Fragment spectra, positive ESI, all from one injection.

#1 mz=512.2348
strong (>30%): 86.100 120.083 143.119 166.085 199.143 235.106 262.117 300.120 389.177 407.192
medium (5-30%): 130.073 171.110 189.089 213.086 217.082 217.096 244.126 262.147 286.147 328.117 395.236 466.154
By mass alone: 143.119 C7H15N2O+. RT 3.5 min.

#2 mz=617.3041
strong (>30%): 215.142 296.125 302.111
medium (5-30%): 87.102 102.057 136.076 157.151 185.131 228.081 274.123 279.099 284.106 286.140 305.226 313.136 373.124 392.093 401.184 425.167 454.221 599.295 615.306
Candidate ion formulas, none certain: C27H45N4O12+ 0.13. Precursor loses H2O to 599.295. RT 4.0 min.

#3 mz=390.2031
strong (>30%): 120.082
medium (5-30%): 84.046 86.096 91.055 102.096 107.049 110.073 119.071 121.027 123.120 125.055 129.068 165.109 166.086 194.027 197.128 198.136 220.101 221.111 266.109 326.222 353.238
Ion formula probably C20H28N3O5+. Estimated probability 0.57. RT 4.1 min.
Fragment ions: m/z 86.096 C5H12N+; m/z 91.055 C7H7+; m/z 107.049 C7H7O+; m/z 119.071 C5H11O3+; m/z 120.082 C8H10N+; m/z 125.055 C2H9N2O4+; m/z 166.086 C9H12NO2+; m/z 197.128 C10H17N2O2+; m/z 221.111 C8H17N2O5+

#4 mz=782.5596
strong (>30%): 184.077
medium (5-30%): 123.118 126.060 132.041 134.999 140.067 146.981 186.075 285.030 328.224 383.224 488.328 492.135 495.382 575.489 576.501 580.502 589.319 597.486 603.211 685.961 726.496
Precursor loses C4H8 to 726.496. By mass alone: 123.118 C9H15+. RT 7.2 min.

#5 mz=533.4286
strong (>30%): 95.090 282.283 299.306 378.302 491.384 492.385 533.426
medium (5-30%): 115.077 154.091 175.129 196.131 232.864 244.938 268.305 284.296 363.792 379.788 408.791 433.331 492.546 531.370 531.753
Precursor loses C3H6 to 491.384. RT 10.2 min.

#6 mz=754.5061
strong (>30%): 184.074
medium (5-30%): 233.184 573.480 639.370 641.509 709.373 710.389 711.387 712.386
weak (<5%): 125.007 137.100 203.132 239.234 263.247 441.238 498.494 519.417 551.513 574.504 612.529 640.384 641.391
A weak lead: PS O-35:5, C41H72NO9P, [M+H]+. This scan alone may not settle the call. Estimated probability 0.68. RT 10.8 min.
Fragment ions: m/z 519.417 C29H60O5P+; m/z 574.504 C33H68NO6+; m/z 639.370 C34H56O9P+

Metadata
Study organism: Homo sapiens
Instrument: maXis
Preparation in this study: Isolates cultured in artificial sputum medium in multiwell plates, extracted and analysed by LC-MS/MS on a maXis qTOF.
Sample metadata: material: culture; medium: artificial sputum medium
Study: CF Strains ASM Media
MassIVE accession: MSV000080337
